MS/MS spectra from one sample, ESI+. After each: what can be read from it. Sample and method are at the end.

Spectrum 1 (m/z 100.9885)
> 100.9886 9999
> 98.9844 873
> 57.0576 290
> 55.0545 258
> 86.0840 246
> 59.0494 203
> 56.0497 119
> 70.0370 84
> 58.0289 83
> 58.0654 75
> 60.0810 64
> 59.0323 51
Unknown. RT 121 s.

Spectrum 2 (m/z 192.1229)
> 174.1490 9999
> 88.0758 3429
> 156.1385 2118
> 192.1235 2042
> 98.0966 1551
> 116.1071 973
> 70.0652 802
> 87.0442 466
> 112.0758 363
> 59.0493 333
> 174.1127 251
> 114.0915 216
Tentative composition C8H18NO4+. This ion alone may not settle the call. RT 129 s.

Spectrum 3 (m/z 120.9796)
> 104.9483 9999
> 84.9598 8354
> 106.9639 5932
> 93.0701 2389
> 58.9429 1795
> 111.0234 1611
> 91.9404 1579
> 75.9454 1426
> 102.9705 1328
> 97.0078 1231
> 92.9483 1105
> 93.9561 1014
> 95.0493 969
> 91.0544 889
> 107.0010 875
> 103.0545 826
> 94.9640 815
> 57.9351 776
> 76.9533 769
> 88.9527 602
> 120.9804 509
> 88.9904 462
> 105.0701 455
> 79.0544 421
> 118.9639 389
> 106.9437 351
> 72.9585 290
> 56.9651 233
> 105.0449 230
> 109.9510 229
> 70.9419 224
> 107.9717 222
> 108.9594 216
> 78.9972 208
Reads as nickel adduct ion (NiC2H7O2+). RT 95 s.

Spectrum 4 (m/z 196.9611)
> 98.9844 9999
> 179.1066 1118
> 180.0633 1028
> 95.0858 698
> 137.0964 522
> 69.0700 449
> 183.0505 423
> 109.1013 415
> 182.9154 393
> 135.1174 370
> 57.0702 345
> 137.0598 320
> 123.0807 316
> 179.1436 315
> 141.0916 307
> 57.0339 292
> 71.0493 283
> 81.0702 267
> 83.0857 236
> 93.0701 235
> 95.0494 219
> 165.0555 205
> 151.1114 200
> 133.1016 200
The ion at 98.9844 would be the monomer if this is a proton-bound dimer. Losses from the precursor: H3PO4 to 98.9844. RT 120 s.

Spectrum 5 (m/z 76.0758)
> 58.0654 9999 [C3H8N+]
> 76.0758 1770 [C3H10NO+ precursor]
> 56.0498 1467
> 59.0494 941 [C3H7O+]
> 59.0732 371
> 53.0025 289
> 58.0290 229
Tentatively 1-Amino-2-propanol, CC(O)CN (C3H9NO, [M+H]+). Class: Organonitrogen compounds. RT 112 s.
Ranked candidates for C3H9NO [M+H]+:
- 1-Amino-2-propanol, CC(O)CN 0.52
- 3-Amino-1-propanol, NCCCO 0.10
- Alaninol, CC(N)CO 0.05
- not listed 0.33

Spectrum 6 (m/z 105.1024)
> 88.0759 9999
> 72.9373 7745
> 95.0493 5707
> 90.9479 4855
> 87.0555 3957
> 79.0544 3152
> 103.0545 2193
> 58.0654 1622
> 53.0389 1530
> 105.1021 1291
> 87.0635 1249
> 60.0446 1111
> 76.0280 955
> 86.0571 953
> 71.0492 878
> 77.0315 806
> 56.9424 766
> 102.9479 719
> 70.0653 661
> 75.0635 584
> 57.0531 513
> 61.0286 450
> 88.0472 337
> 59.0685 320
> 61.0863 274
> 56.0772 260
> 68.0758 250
Ion C4H13N2O+, likely [M+H]+ of C4H12N2O; structure open. RT 113 s.

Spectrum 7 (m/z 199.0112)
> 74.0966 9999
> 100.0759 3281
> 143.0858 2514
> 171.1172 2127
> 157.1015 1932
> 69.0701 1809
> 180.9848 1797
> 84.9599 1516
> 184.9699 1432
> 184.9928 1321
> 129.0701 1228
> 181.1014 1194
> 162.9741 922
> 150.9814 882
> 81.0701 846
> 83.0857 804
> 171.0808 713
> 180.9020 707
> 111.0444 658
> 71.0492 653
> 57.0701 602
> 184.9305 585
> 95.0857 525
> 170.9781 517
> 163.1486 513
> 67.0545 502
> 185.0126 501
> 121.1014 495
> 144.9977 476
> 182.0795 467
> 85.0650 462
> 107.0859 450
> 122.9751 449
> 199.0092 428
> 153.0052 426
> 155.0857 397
Unknown. RT 97 s.

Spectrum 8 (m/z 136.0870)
> 136.0870 9999 [C7H10N3+ precursor]
> 83.0605 1284 [C4H7N2+]
> 82.0527 863
> 109.0762 544 [C6H9N2+]
> 91.0545 52
Ion C7H10N3+, likely [M+H]+ of C7H9N3; structure open. RT 131 s.
Ranked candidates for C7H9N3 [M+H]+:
- 4-(1H-imidazol-5-yl)butanenitrile, N#CCCCc1cnc[nH]1 0.23
- 3-(2-Methyl-1H-imidazol-1-yl)propanenitrile, Cc1nccn1CCC#N 0.07
- not listed 0.70

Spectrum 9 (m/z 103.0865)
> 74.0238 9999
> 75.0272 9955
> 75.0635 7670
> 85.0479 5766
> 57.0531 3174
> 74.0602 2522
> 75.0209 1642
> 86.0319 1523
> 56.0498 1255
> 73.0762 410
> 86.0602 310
Ion formula C4H11N2O+; adduct and structure open. This ion alone may not settle the call. Some main peaks are unassigned, so the spectrum may be mixed. RT 110 s.

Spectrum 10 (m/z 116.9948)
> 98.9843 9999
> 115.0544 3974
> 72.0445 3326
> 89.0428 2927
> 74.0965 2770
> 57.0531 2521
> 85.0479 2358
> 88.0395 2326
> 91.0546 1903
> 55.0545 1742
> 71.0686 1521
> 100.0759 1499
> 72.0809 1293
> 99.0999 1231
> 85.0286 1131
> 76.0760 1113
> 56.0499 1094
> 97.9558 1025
Losses from the precursor: H2O to 98.9843. RT 118 s.

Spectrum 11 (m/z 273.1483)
> 213.1277 9999 [C15H17O+]
> 258.9018 6879
> 157.1015 5869 [C12H13+]
> 185.1328 4892 [C14H17+]
> 105.0701 4624 [C8H9+]
> 241.1227 4560 [C16H17O2+]
> 230.9067 3130
> 202.9122 3064
> 143.0857 2707 [C11H11+]
> 69.0337 2629 [C4H5O+]
> 227.1069 2612 [C15H15O2+]
> 248.9177 2340
> 220.9224 2226
> 195.1173 2130 [C15H15+]
> 255.1745 1766
> 273.1491 1407 [C17H21O3+ precursor]
> 199.1122 1008 [C14H15O+]
> 171.0808 780 [C12H11O+]
> 171.1173 688 [C13H15+]
> 135.0808 658 [C9H11O+]
> 129.0701 635 [C10H9+]
> 169.1014 471 [C13H13+]
> 255.1385 453 [C17H19O2+]
> 216.9282 451
> 95.0861 389
> 109.1017 378
> 105.0338 364
> 197.1332 363
> 55.0182 360
> 240.8914 357
> 155.0862 350
> 69.0701 331
> 259.0148 324
> 91.0544 314
> 214.1537 267
> 216.8919 263
Tentative composition C17H21O3+. RT 57 s.

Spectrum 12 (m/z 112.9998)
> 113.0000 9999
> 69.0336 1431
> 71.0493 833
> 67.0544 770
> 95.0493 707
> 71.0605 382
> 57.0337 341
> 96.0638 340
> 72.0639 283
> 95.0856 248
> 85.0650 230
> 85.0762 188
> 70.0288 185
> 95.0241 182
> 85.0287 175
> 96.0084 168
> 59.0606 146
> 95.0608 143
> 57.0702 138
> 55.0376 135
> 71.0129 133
No annotation. RT 122 s.

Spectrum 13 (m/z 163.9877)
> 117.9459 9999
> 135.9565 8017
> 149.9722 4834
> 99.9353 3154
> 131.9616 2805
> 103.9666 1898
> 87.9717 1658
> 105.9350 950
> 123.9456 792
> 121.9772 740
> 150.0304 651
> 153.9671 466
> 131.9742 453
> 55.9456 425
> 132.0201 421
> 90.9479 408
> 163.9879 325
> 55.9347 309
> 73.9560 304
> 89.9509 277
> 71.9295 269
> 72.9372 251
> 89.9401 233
Likely inorganic or metal-containing ion. RT 95 s.

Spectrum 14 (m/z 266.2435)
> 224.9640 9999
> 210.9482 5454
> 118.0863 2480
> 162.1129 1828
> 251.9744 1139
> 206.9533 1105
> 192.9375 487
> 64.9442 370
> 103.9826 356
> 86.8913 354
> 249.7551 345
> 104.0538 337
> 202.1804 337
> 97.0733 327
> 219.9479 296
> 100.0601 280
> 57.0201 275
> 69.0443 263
Unknown. RT 132 s.

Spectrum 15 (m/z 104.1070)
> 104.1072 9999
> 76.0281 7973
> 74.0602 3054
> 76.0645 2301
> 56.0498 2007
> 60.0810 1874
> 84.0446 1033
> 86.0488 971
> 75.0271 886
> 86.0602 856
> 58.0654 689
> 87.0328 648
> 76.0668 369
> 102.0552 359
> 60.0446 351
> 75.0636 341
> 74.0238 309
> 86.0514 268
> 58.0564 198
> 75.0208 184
Ion C5H14NO+, likely [M]+ of C5H14NO; structure open. RT 111 s.

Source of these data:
Acquired on: Q Exactive HF
Setting: river, Luxembourg monitoring
Material: river surface water
Extract: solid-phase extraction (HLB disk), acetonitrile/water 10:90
Method: LC-HRMS Q Exactive HF, positive mode
Dataset: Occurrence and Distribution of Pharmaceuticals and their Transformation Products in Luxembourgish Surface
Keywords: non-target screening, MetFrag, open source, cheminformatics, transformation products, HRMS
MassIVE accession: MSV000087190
